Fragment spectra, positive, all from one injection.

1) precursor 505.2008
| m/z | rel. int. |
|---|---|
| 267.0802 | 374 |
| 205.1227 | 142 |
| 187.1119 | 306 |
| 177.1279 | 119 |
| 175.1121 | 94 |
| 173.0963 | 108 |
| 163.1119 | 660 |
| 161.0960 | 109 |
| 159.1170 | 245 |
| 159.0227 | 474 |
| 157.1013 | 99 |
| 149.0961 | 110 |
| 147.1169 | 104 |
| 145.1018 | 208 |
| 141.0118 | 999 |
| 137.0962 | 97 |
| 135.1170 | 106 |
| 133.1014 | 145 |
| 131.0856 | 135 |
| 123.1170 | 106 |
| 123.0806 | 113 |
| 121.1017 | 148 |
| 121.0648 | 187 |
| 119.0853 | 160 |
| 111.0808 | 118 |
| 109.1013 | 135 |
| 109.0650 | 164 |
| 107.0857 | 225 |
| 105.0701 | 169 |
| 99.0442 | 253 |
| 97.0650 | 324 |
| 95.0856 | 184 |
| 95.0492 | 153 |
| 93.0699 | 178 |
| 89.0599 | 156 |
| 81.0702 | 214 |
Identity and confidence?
Fragments with one fitting formula: 163.1119 C11H15O+, 159.1170 C12H15+, 157.1013 C12H13+, 149.0961 C10H13O+, 147.1169 C11H15+, 145.1018 C11H13+, 137.0962 C9H13O+, 135.1170 C10H15+, 133.1014 C10H13+, 131.0856 C10H11+, 123.1170 C9H15+, 123.0806 C8H11O+, 121.0648 C8H9O+, 119.0853 C9H11+, 111.0808 C7H11O+, 109.1013 C8H13+, 109.0650 C7H9O+, 107.0857 C8H11+, 105.0701 C8H9+, 99.0442 C5H7O2+, 97.0650 C6H9O+, 95.0856 C7H11+, 95.0492 C6H7O+, 93.0699 C7H9+, 89.0599 C4H9O2+, 81.0702 C6H9+. Ranked ion formulas (unconfirmed): C25H33N2O7S+ (100% of fragment height). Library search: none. Retention 523 s.

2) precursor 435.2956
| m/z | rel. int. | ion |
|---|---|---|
| 255.2321 | 952 | C16H31O2+ |
| 237.2215 | 999 | C16H29O+ |
| 219.2110 | 891 | C16H27+ |
| 185.1546 | 77 | C11H21O2+ |
| 181.1587 | 98 | C12H21O+ |
| 177.1642 | 79 | C13H21+ |
| 171.1380 | 93 | C10H19O2+ |
| 167.1431 | 126 | C11H19O+ |
| 163.1483 | 274 | C12H19+ |
| 153.1275 | 147 | C10H17O+ |
| 149.1327 | 336 | C11H17+ |
| 145.1013 | 66 | C11H13+ |
| 143.1070 | 86 | C8H15O2+ |
| 139.1118 | 187 | C9H15O+ |
| 139.0503 | 127 |  |
| 137.1324 | 128 | C10H17+ |
| 135.1169 | 330 | C10H15+ |
| 129.0910 | 77 | C7H13O2+ |
| 125.0962 | 163 | C8H13O+ |
| 123.1169 | 169 | C9H15+ |
| 121.1013 | 292 |  |
| 119.0855 | 88 | C9H11+ |
| 115.0757 | 77 | C6H11O2+ |
| 111.1170 | 82 | C8H15+ |
| 111.0805 | 147 | C7H11O+ |
| 109.1012 | 263 | C8H13+ |
| 107.0856 | 218 | C8H11+ |
| 97.1013 | 206 | C7H13+ |
| 97.0650 | 168 | C6H9O+ |
| 95.0856 | 315 | C7H11+ |
| 93.0700 | 156 | C7H9+ |
| 85.1013 | 131 | C6H13+ |
| 85.0649 | 80 | C5H9O+ |
| 83.0857 | 283 | C6H11+ |
| 81.0701 | 284 | C6H9+ |
| 79.0544 | 90 | C6H7+ |
Identity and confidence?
Best ion formula, uncertain: C22H43O8+. This ion alone may not settle the call. Retention 543 s.

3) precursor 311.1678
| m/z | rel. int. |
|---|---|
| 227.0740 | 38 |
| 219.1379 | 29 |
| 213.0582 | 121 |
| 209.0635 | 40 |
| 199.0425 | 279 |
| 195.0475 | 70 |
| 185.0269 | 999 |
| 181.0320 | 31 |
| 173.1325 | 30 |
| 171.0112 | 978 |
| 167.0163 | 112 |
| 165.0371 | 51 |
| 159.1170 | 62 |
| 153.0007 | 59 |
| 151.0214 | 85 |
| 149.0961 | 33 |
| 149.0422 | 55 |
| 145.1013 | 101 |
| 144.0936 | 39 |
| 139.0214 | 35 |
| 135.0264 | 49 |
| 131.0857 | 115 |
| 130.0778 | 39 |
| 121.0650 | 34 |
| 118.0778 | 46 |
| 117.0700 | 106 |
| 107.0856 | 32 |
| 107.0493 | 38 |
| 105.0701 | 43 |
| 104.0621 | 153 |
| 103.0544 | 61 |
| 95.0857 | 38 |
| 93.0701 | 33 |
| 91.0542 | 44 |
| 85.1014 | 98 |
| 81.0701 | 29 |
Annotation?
Ranked ion formulas (unconfirmed): C17H27O3S+ (100% of fragment height). If C17H27O3S+: fragments: 213.0582 C10H13O3S+, 209.0635 C11H13O2S+, 199.0425 C9H11O3S+, 195.0475 C10H11O2S+, 185.0269 C8H9O3S+, 171.0112 C7H7O3S+, 167.0163 C8H7O2S+, 165.0371 C9H9OS+, 159.1170 C12H15+, 153.0007 C7H5O2S+, 151.0214 C8H7OS+, 149.0422 C9H9S+, 145.1013 C11H13+, 135.0264 C8H7S+, 131.0857 C10H11+, 117.0700 C9H9+, 105.0701 C8H9+, 103.0544 C8H7+, 91.0542 C7H7+, 85.1014 C6H13+. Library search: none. Retention 486 s.

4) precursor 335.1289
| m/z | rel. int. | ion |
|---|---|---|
| 335.1293 | 999 | C16H24NaO4S+ precursor |
| 317.2115 | 196 |  |
| 317.1752 | 440 |  |
| 299.2010 | 167 |  |
| 299.1644 | 271 |  |
| 289.1802 | 174 |  |
| 271.1695 | 235 |  |
| 243.1376 | 133 | C16H19O2+ (loss of H5NaO2S) |
| 197.1323 | 127 | C15H17+ |
| 183.1167 | 125 | C14H15+ |
| 175.1115 | 118 | C12H15O+ |
| 173.1326 | 137 | C13H17+ |
| 173.0963 | 124 | C12H13O+ |
| 171.1166 | 168 | C13H15+ |
| 163.1119 | 133 | C11H15O+ |
| 161.0961 | 168 | C11H13O+ |
| 159.1172 | 213 | C12H15+ |
| 157.1014 | 195 | C12H13+ |
| 149.0963 | 139 | C10H13O+ |
| 147.1169 | 140 | C11H15+ |
| 145.1013 | 196 | C11H13+ |
| 143.0856 | 128 | C11H11+ |
| 135.0805 | 170 | C9H11O+ |
| 133.1013 | 175 | C10H13+ |
| 131.0857 | 149 | C10H11+ |
| 123.0805 | 129 | C8H11O+ |
| 121.1013 | 220 |  |
| 119.0857 | 235 | C9H11+ |
| 109.1014 | 177 | C8H13+ |
| 109.0649 | 166 | C7H9O+ |
| 107.0856 | 262 | C8H11+ |
| 105.0701 | 171 | C8H9+ |
| 95.0857 | 239 | C7H11+ |
| 95.0492 | 143 | C6H7O+ |
| 93.0700 | 194 | C7H9+ |
| 81.0701 | 205 | C6H9+ |
What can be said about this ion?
Best ion formula, uncertain: C16H24NaO4S+. This ion alone may not settle the call. Retention 461 s.

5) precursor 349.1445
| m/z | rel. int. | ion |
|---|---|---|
| 349.1452 | 999 | C17H26NaO4S+ precursor |
| 331.1908 | 208 |  |
| 313.1799 | 131 |  |
| 303.1960 | 67 |  |
| 285.1852 | 116 |  |
| 271.1697 | 64 |  |
| 187.1115 | 72 | C13H15O+ |
| 185.1326 | 61 | C14H17+ |
| 173.1324 | 70 | C13H17+ |
| 171.1169 | 65 | C13H15+ |
| 161.0963 | 88 | C11H13O+ |
| 159.1170 | 93 | C12H15+ |
| 159.0808 | 66 | C11H11O+ |
| 157.1014 | 84 | C12H13+ |
| 151.0754 | 95 | C9H11O2+ |
| 149.0964 | 78 | C10H13O+ |
| 147.1171 | 65 | C11H15+ |
| 145.1013 | 85 | C11H13+ |
| 143.0857 | 71 | C11H11+ |
| 137.0962 | 65 | C9H13O+ |
| 135.0807 | 96 | C9H11O+ |
| 133.1012 | 98 | C10H13+ |
| 131.0855 | 85 | C10H11+ |
| 125.0961 | 70 | C8H13O+ |
| 123.0807 | 80 | C8H11O+ |
| 121.1013 | 101 |  |
| 121.0650 | 65 | C8H9O+ |
| 119.0856 | 118 | C9H11+ |
| 109.1012 | 94 | C8H13+ |
| 109.0648 | 75 | C7H9O+ |
| 107.0857 | 153 | C8H11+ |
| 105.0700 | 77 | C8H9+ |
| 95.0856 | 103 | C7H11+ |
| 95.0492 | 71 | C6H7O+ |
| 93.0700 | 96 | C7H9+ |
| 81.0701 | 99 | C6H9+ |
Identity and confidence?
Ion C17H26NaO4S+, likely [M+Na]+ of C17H26O4S; structure open. This ion alone may not settle the call. Retention 503 s.

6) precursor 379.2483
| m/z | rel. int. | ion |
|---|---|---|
| 347.0168 | 999 |  |
| 201.1274 | 360 | C14H17O+ |
| 185.1327 | 399 | C14H17+ |
| 183.1172 | 450 | C14H15+ |
| 173.1328 | 437 | C13H17+ |
| 171.1172 | 425 | C13H15+ |
| 169.1011 | 482 | C13H13+ |
| 159.1170 | 771 | C12H15+ |
| 157.1014 | 658 | C12H13+ |
| 155.0857 | 330 | C12H11+ |
| 149.0963 | 352 | C10H13O+ |
| 147.1168 | 411 | C11H15+ |
| 145.1013 | 744 | C11H13+ |
| 143.0857 | 446 | C11H11+ |
| 135.0805 | 457 | C9H11O+ |
| 133.1014 | 547 | C10H13+ |
| 131.0857 | 699 | C10H11+ |
| 129.0701 | 385 | C10H9+ |
| 125.0963 | 388 | C8H13O+ |
| 123.0805 | 755 | C8H11O+ |
| 121.1013 | 561 |  |
| 121.0649 | 330 | C8H9O+ |
| 119.0857 | 817 | C9H11+ |
| 117.0700 | 538 | C9H9+ |
| 109.1013 | 414 | C8H13+ |
| 109.0650 | 352 | C7H9O+ |
| 107.0857 | 942 | C8H11+ |
| 105.0700 | 736 | C8H9+ |
| 105.0006 | 495 |  |
| 97.1013 | 560 | C7H13+ |
| 95.0856 | 791 | C7H11+ |
| 95.0493 | 344 | C6H7O+ |
| 93.0700 | 770 | C7H9+ |
| 91.0543 | 608 | C7H7+ |
| 81.0701 | 663 | C6H9+ |
| 79.0545 | 679 | C6H7+ |
What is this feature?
Ion C22H35O5+, likely [M+H]+ of C22H34O5; structure open. Retention 528 s.

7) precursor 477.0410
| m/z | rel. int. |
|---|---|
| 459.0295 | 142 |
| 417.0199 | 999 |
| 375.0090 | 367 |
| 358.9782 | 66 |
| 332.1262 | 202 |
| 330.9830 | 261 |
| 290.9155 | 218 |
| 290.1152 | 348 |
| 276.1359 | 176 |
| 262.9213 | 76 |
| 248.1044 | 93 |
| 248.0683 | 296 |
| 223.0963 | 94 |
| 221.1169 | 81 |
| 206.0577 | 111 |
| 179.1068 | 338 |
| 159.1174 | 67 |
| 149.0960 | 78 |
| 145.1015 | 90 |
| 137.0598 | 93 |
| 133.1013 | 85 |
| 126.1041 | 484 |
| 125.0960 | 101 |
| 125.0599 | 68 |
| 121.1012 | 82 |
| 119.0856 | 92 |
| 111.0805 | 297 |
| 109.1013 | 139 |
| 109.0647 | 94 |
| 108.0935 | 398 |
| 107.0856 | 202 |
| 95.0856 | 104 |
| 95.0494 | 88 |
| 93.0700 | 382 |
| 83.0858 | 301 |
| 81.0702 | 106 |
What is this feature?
Neutral losses: H2O to 459.0295, C2H4O2 to 417.0199, C6H10O4 to 330.9830. Fragments with one fitting formula: 159.1174 C12H15+, 149.0960 C10H13O+, 145.1015 C11H13+, 133.1013 C10H13+, 125.0960 C8H13O+, 125.0599 C7H9O2+, 119.0856 C9H11+, 111.0805 C7H11O+, 109.1013 C8H13+, 109.0647 C7H9O+, 107.0856 C8H11+, 95.0856 C7H11+, 95.0494 C6H7O+, 93.0700 C7H9+, 83.0858 C6H11+, 81.0702 C6H9+. No formula scored well. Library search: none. Retention 490 s.

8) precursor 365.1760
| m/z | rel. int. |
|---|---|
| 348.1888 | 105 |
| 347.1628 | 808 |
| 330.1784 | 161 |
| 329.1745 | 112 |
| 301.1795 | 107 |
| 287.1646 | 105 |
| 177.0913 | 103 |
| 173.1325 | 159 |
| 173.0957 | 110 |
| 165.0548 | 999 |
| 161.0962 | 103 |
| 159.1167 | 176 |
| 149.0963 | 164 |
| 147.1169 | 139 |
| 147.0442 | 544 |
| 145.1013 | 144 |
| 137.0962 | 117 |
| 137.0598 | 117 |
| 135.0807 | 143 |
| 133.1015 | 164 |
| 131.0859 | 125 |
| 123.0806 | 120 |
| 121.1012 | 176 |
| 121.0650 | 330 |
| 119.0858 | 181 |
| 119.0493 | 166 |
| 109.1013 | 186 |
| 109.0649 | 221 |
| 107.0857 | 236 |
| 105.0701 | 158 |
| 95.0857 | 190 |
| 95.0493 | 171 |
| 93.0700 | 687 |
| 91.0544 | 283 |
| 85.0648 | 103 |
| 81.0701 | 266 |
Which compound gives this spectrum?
Fragments with one fitting formula: 173.1325 C13H17+, 159.1167 C12H15+, 149.0963 C10H13O+, 147.1169 C11H15+, 145.1013 C11H13+, 137.0962 C9H13O+, 135.0807 C9H11O+, 133.1015 C10H13+, 131.0859 C10H11+, 123.0806 C8H11O+, 121.0650 C8H9O+, 119.0858 C9H11+, 109.1013 C8H13+, 109.0649 C7H9O+, 107.0857 C8H11+, 105.0701 C8H9+, 95.0857 C7H11+, 95.0493 C6H7O+, 93.0700 C7H9+, 91.0544 C7H7+, 85.0648 C5H9O+, 81.0701 C6H9+. No formula scored well. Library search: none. Retention 542 s.

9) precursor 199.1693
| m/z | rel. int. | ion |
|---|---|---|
| 199.1690 | 999 | C12H23O2+ precursor |
| 181.1587 | 42 | C12H21O+ (loss of H2O) |
| 181.1223 | 38 |  |
| 181.0319 | 43 |  |
| 171.1171 | 50 |  |
| 171.0112 | 628 |  |
| 163.1483 | 344 | C12H19+ (loss of 2 H2O) |
| 158.0030 | 57 |  |
| 157.1017 | 84 |  |
| 143.0860 | 59 |  |
| 137.1326 | 67 | C10H17+ (loss of C2H6O2) |
| 135.1169 | 117 | C10H15+ (loss of C2H8O2) |
| 135.0807 | 81 |  |
| 132.0567 | 45 |  |
| 125.0024 | 51 |  |
| 123.1169 | 288 | C9H15+ (loss of C3H8O2) |
| 121.1012 | 330 |  |
| 118.0778 | 695 |  |
| 117.0700 | 272 |  |
| 115.0543 | 58 |  |
| 111.0805 | 42 | C7H11O+ (loss of C5H12O) |
| 111.0440 | 41 |  |
| 109.1013 | 137 | C8H13+ (loss of C4H10O2) |
| 107.0856 | 438 | C8H11+ (loss of C4H12O2) |
| 107.0494 | 68 |  |
| 99.0804 | 137 | C6H11O+ |
| 97.1013 | 84 | C7H13+ |
| 97.0647 | 50 | C6H9O+ |
| 95.0856 | 295 | C7H11+ |
| 95.0491 | 38 | C6H7O+ |
| 93.0700 | 265 | C7H9+ |
| 91.0542 | 63 | C7H7+ |
| 85.0649 | 118 | C5H9O+ |
| 83.0857 | 185 | C6H11+ |
| 81.0701 | 791 | C6H9+ |
| 79.0544 | 112 | C6H7+ |
What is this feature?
Ion C12H23O2+, likely [M+H]+ of C12H22O2; structure open. Retention 530 s.

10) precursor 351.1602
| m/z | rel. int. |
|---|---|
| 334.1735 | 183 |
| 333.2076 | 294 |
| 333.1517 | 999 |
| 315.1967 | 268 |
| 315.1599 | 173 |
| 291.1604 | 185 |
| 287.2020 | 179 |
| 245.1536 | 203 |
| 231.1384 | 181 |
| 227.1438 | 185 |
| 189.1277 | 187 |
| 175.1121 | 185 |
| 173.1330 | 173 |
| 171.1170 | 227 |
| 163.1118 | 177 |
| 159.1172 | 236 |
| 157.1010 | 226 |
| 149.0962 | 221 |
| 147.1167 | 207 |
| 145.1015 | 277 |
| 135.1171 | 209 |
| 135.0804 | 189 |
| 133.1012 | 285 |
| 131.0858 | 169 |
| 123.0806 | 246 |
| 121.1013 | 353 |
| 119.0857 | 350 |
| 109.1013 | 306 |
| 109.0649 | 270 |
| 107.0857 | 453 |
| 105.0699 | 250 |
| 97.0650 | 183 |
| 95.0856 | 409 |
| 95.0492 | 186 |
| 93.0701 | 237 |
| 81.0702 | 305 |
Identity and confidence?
Fragments with one fitting formula: 173.1330 C13H17+, 171.1170 C13H15+, 163.1118 C11H15O+, 159.1172 C12H15+, 157.1010 C12H13+, 149.0962 C10H13O+, 147.1167 C11H15+, 145.1015 C11H13+, 135.1171 C10H15+, 135.0804 C9H11O+, 133.1012 C10H13+, 131.0858 C10H11+, 123.0806 C8H11O+, 119.0857 C9H11+, 109.1013 C8H13+, 109.0649 C7H9O+, 107.0857 C8H11+, 105.0699 C8H9+, 97.0650 C6H9O+, 95.0856 C7H11+, 95.0492 C6H7O+, 93.0701 C7H9+, 81.0702 C6H9+. No formula scored well. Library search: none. Retention 490 s.

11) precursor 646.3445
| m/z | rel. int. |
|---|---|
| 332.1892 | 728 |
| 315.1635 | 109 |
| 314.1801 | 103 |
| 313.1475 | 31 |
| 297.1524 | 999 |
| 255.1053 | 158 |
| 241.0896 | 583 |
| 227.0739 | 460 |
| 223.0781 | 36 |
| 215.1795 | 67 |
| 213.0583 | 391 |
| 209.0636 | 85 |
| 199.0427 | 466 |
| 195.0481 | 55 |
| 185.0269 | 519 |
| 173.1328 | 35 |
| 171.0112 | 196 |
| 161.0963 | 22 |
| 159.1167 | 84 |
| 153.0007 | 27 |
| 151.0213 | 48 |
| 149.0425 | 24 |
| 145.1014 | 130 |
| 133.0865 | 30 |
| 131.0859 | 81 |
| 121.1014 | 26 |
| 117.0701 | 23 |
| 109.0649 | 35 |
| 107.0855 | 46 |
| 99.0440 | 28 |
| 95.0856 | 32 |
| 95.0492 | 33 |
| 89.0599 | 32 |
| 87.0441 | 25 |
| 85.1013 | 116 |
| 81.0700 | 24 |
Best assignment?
Fragments with one fitting formula: 159.1167 C12H15+, 145.1014 C11H13+, 131.0859 C10H11+, 85.1013 C6H13+. No formula scored well. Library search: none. Retention 462 s.

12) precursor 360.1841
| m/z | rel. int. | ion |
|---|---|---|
| 329.1421 | 63 | C16H25O5S+ (loss of CH5N) |
| 325.1841 | 27 |  |
| 283.1365 | 33 |  |
| 269.1208 | 103 | C14H21O3S+ (loss of C3H9NO2) |
| 255.1050 | 107 | C13H19O3S+ |
| 241.0894 | 112 | C12H17O3S+ |
| 227.0737 | 168 | C11H15O3S+ |
| 223.0788 | 29 |  |
| 213.0580 | 334 | C10H13O3S+ |
| 212.1559 | 30 |  |
| 209.0632 | 65 |  |
| 199.0424 | 417 | C9H11O3S+ |
| 195.0475 | 87 | C10H11O2S+ |
| 187.1479 | 24 |  |
| 185.0267 | 999 | C8H9O3S+ |
| 181.0320 | 20 |  |
| 173.1327 | 34 |  |
| 171.0111 | 360 | C7H7O3S+ |
| 167.0162 | 40 | C8H7O2S+ |
| 165.0369 | 29 |  |
| 159.1170 | 42 | C12H15+ |
| 153.0005 | 36 |  |
| 151.0213 | 53 | C8H7OS+ |
| 149.0421 | 34 |  |
| 145.1012 | 79 | C11H13+ |
| 144.0933 | 26 |  |
| 135.0262 | 23 |  |
| 131.0856 | 89 | C10H11+ |
| 130.0778 | 21 |  |
| 117.0699 | 39 |  |
| 104.0620 | 50 |  |
| 85.1013 | 194 | C6H13+ |
What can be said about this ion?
Best ion formula, uncertain: C17H30NO5S+. Retention 538 s.

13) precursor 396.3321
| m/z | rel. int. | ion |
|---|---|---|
| 379.2125 | 65 |  |
| 361.2952 | 234 | C20H41O5+ (loss of H2O + NH3) |
| 361.2014 | 100 |  |
| 343.1909 | 50 |  |
| 333.2061 | 145 |  |
| 315.1949 | 42 |  |
| 289.1438 | 203 |  |
| 287.2006 | 110 |  |
| 271.1335 | 39 |  |
| 253.1070 | 99 |  |
| 217.1226 | 57 |  |
| 215.1071 | 121 |  |
| 211.0963 | 60 |  |
| 199.1119 | 82 |  |
| 197.0809 | 88 |  |
| 195.1228 | 248 | C8H19O5+ |
| 189.0912 | 145 |  |
| 177.1123 | 56 | C8H17O4+ |
| 175.0757 | 63 |  |
| 167.1069 | 57 | C10H15O2+ |
| 143.0857 | 999 | C11H11+ |
| 135.1018 | 73 | C6H15O3+ |
| 133.0860 | 177 | C6H13O3+ |
| 121.1014 | 39 |  |
| 117.0910 | 98 | C6H13O2+ |
| 111.1169 | 73 | C8H15+ |
| 109.1013 | 48 | C8H13+ |
| 107.0855 | 58 | C8H11+ |
| 101.0598 | 75 | C5H9O2+ |
| 97.1013 | 128 | C7H13+ |
| 95.0857 | 65 | C7H11+ |
| 93.0701 | 47 | C7H9+ |
| 89.0598 | 374 | C4H9O2+ |
| 85.0650 | 51 | C5H9O+ |
| 83.0857 | 63 | C6H11+ |
| 81.0701 | 40 |  |
Which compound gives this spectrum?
Best ion formula, uncertain: C20H46NO6+. Retention 535 s.
Structure candidates for C20H42O6 [M+NH4]+, most likely first: 2-[2-[2-[2-(2-decoxyethoxy)ethoxy]ethoxy]ethoxy]ethanol, CCCCCCCCCCOCCOCCOCCOCCOCCO: 0.20 | CCCCCCCCCCC(O)COCCOCCOCCOCCO: 0.07 | something else: 0.73

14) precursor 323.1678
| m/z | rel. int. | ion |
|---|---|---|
| 306.1777 | 116 |  |
| 305.2121 | 145 |  |
| 305.1759 | 162 |  |
| 287.2015 | 173 |  |
| 287.1656 | 127 |  |
| 199.0425 | 150 | C9H11O3S+ |
| 185.0269 | 285 | C8H9O3S+ |
| 173.1325 | 141 | C13H17+ |
| 171.0111 | 284 | C7H7O3S+ |
| 161.0963 | 161 | C11H13O+ |
| 159.1172 | 154 | C12H15+ |
| 157.1015 | 158 | C12H13+ |
| 149.0963 | 120 | C10H13O+ |
| 147.1168 | 109 | C11H15+ |
| 147.0806 | 332 | C10H11O+ |
| 145.1012 | 179 | C11H13+ |
| 135.1171 | 112 | C10H15+ |
| 135.0805 | 124 | C9H11O+ |
| 133.1014 | 184 | C10H13+ |
| 133.0649 | 229 | C9H9O+ |
| 131.0854 | 146 | C10H11+ |
| 123.0808 | 110 | C8H11O+ |
| 121.1013 | 193 |  |
| 121.0649 | 504 | C8H9O+ |
| 119.0857 | 197 | C9H11+ |
| 109.1013 | 178 | C8H13+ |
| 107.0855 | 225 | C8H11+ |
| 107.0492 | 999 | C7H7O+ |
| 105.0699 | 194 | C8H9+ |
| 97.1013 | 143 | C7H13+ |
| 95.0856 | 232 | C7H11+ |
| 95.0492 | 115 | C6H7O+ |
| 93.0699 | 192 | C7H9+ |
| 91.0542 | 164 | C7H7+ |
| 83.0857 | 193 | C6H11+ |
| 81.0701 | 221 | C6H9+ |
What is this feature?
Best ion formula, uncertain: C18H27O3S+. This ion alone may not settle the call. Retention 549 s.

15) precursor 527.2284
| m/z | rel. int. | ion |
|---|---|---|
| 527.2224 | 111 |  |
| 365.1761 | 484 | C18H30NaO4S+ |
| 347.1656 | 126 | C18H28NaO3S+ |
| 267.2088 | 32 |  |
| 207.0087 | 73 |  |
| 203.0529 | 31 |  |
| 185.0422 | 999 |  |
| 172.1123 | 21 |  |
| 165.0911 | 22 |  |
| 163.1124 | 21 |  |
| 159.1172 | 20 |  |
| 145.1011 | 34 |  |
| 135.0806 | 21 |  |
| 133.1013 | 31 |  |
| 133.0860 | 26 |  |
| 131.0855 | 23 |  |
| 123.0805 | 30 |  |
| 121.1013 | 28 |  |
| 119.0857 | 25 |  |
| 109.1013 | 31 |  |
| 109.0648 | 26 |  |
| 107.0859 | 36 |  |
| 97.0649 | 21 |  |
| 95.0856 | 40 | C7H11+ |
| 95.0492 | 22 |  |
| 89.0598 | 52 | C4H9O2+ |
| 83.0493 | 22 |  |
| 81.0701 | 39 |  |
Which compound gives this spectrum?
Ion C24H40NaO9S+, likely [M+Na]+ of C24H40O9S; structure open. This ion alone may not settle the call. Retention 469 s.

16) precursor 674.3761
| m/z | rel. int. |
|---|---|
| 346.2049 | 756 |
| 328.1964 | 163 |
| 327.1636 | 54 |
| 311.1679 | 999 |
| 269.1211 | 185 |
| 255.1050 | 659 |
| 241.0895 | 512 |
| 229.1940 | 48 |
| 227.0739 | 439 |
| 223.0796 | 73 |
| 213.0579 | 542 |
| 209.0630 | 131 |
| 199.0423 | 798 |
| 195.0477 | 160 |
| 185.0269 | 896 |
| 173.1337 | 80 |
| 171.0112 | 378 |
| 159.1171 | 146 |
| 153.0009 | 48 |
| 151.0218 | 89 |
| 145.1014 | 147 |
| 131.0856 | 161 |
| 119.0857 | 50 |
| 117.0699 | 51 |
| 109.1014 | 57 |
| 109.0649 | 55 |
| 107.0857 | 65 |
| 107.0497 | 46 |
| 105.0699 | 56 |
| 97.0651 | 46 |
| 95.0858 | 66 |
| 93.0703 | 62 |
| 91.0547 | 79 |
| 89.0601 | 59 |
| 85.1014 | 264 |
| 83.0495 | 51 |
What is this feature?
Fragments with one fitting formula: 159.1171 C12H15+, 145.1014 C11H13+, 131.0856 C10H11+, 117.0699 C9H9+, 109.1014 C8H13+, 109.0649 C7H9O+, 107.0857 C8H11+, 105.0699 C8H9+, 95.0858 C7H11+, 93.0703 C7H9+, 91.0547 C7H7+, 89.0601 C4H9O2+, 85.1014 C6H13+, 83.0495 C5H7O+. No formula scored well. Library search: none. Retention 509 s.

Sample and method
Source given for the study: environmental samples
Acquired on: Q Exactive
Study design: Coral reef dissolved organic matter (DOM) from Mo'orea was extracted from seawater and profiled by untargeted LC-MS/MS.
Method: Q Exactive LC-MS/MS, PPL extract
Setting: coral reef, Mo'orea
Material: seawater DOM (PPL extract)
Study: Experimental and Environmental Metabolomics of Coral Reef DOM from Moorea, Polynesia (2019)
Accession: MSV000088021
